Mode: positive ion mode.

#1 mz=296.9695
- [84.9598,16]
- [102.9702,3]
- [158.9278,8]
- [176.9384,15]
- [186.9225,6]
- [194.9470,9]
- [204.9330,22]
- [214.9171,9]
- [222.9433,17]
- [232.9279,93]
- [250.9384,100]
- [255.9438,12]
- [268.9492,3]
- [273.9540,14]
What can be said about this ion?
Likely inorganic or metal-containing ion. RT = 1.1 min

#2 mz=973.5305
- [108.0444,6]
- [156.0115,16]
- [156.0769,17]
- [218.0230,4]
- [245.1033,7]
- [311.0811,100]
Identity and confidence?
Unknown. RT = 0.7 min

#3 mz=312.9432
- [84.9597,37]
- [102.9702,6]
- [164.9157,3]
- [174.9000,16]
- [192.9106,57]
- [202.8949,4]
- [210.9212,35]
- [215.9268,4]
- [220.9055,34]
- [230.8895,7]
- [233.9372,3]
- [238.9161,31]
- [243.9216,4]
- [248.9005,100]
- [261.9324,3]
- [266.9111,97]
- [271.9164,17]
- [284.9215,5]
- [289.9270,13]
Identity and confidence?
Likely inorganic or metal-containing ion. RT = 1.1 min

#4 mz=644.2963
- [268.0967,100] C16H14NO3+
- [286.1072,28] C16H16NO4+
- [314.1385,25] C18H20NO4+
Best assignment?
Best ion formula, uncertain: C36H42N3O8+. Another ion of the same compound would help confirm this. RT = 0.8 min

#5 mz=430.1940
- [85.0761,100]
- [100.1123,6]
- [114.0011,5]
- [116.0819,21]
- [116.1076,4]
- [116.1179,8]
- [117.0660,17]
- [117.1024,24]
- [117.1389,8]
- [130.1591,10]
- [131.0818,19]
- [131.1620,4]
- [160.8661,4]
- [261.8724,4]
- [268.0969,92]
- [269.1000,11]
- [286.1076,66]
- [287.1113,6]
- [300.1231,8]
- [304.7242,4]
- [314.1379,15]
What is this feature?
Not annotated. RT = 0.8 min

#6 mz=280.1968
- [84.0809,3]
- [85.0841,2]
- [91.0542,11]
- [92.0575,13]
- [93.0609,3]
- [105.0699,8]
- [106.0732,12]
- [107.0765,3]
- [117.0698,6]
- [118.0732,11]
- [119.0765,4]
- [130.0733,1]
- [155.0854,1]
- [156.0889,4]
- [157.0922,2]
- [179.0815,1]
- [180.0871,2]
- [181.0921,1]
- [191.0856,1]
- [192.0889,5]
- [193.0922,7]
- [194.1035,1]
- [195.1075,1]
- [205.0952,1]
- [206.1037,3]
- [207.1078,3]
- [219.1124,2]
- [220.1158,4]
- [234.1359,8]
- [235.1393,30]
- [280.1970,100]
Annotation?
Mass differences fit C2H7N to 235.1393. RT = 1.0 min

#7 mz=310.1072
- [80.9478,1]
- [140.9611,1]
- [158.9722,1]
- [182.0597,1]
- [210.0553,3] C13H8NO2+ (loss of C5H8O2)
- [210.0911,2] C14H12NO+ (loss of C4H4O3)
- [238.0863,26] C15H12NO2+ (loss of C3H4O2)
- [282.0762,32] C16H12NO4+ (loss of C2H4)
- [310.1075,100] C18H16NO4+ precursor
Best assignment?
Best ion formula, uncertain: C18H16NO4+. RT = 1.0 min

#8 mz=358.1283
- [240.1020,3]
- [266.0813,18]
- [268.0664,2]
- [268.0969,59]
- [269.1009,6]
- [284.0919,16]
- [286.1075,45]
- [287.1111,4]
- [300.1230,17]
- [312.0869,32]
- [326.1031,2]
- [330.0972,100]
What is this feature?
Mass differences fit C2H4 to 330.0972, C2H6O to 312.0869. Candidate ion formulas, none certain: C19H20NO6+ (88% of fragment height). Under C19H20NO6+: main product ions: 330.0972 C17H16NO6+, 312.0869 C17H14NO5+, 300.1230 C17H18NO4+, 286.1075 C16H16NO4+, 284.0919 C16H14NO4+, 268.0969 C16H14NO3+, 266.0813 C16H12NO3+. RT = 0.8 min

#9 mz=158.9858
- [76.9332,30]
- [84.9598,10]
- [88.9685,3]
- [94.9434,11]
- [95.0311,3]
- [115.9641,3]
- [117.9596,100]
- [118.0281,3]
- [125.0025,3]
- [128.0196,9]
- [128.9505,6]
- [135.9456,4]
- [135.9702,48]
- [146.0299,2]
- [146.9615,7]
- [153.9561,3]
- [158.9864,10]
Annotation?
Likely inorganic or metal-containing ion. RT = 1.1 min

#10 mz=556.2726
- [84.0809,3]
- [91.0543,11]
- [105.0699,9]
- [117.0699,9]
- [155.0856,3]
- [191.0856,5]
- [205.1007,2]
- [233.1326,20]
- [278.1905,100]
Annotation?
Candidate ion formulas, none certain: C25H43NNaO11+ (100% of fragment height); C31H42NO6S+ (100% of fragment height). RT = 1.0 min

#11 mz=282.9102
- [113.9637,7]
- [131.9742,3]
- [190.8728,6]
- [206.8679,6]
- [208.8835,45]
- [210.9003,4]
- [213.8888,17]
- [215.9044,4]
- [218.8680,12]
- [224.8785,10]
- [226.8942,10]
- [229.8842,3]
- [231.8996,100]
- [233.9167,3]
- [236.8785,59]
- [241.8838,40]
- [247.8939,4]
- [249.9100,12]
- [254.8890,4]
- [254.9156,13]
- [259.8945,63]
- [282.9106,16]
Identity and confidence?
Likely inorganic or metal-containing ion. RT = 1.1 min

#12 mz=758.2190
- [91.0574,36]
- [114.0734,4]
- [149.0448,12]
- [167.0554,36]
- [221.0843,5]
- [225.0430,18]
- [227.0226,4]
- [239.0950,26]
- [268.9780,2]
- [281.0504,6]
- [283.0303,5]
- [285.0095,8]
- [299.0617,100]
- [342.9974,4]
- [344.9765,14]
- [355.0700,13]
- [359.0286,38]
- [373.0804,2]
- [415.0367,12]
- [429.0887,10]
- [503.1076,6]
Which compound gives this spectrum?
Likely siloxane background ion. RT = 0.7 min

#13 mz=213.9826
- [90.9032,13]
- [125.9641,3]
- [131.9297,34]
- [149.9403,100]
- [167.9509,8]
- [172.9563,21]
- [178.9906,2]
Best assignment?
Likely inorganic or metal-containing ion. RT = 1.1 min

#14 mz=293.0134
- [101.0603,47] C5H9O2+ (loss of C4HN4NaS2)
- [102.0239,14]
- [123.0805,15]
- [139.0203,11] C5H5N3S+•
- [149.0241,19]
- [163.0062,17] C6H6NNaOS+•
- [224.2759,14]
- [235.0954,16]
- [293.0140,100] C9H10N4NaO2S2+ precursor
Identity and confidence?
[M+Na]+ of C9H10N4O2S2, probably sulfamethizole, Cc1nnc(NS(=O)(=O)c2ccc(N)cc2)s1. Class: Benzene and substituted derivatives. Another ion of the same compound would help confirm this. RT = 0.8 min

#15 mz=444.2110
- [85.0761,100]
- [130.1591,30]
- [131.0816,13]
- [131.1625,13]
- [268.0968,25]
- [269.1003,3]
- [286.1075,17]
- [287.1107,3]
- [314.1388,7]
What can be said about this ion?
No annotation. RT = 0.9 min

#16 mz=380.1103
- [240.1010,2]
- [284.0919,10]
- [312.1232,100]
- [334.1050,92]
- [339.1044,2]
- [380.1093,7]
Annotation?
Mass differences fit CH2O2 to 334.1050. Candidate ion formulas, none certain: C19H19NNaO6+ (91% of fragment height). RT = 0.8 min

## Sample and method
Instrument: Q Exactive
Preparation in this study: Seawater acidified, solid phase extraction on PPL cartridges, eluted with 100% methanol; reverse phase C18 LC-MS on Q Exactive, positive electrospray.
Sample: method: C18 reverse phase, Q Exactive, positive ESI; run type: pooled QC
Project: Lab ETNP 2017 and 2018
Keywords: DOM, marine metabolomes
MassIVE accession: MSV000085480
